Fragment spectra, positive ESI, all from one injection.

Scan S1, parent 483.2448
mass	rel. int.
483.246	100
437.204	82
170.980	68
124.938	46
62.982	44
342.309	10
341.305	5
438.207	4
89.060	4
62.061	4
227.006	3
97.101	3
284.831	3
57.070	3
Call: Neutral losses: C2H6O to 437.204. Low-mass fragments fit 89.060 C4H9O2+. No confident formula. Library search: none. RT = 7.5 min

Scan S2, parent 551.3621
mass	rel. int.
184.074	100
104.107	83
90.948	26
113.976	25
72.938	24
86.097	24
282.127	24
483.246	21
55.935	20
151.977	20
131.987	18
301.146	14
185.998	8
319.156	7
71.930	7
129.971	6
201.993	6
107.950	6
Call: Low-mass fragments fit 104.107 C5H14NO+, 86.097 C5H12N+. Possible markers: 104.107 (choline). No confident formula. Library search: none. RT = 7.6 min

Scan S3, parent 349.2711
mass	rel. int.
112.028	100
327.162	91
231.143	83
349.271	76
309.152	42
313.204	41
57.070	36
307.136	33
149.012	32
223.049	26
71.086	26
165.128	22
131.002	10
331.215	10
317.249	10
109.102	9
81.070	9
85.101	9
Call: Low-mass fragments fit 109.102 C8H13+, 85.101 C6H13+, 81.070 C6H9+, 71.086 C5H11+, 57.070 C4H9+. No confident formula. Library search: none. RT = 7.7 min

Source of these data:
Species: Mus musculus
Mass spectrometer: Q Exactive
Sample: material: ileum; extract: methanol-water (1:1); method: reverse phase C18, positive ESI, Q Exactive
Study: ABX 3D Mouse Plates 1-16
Keywords: 3DMouse
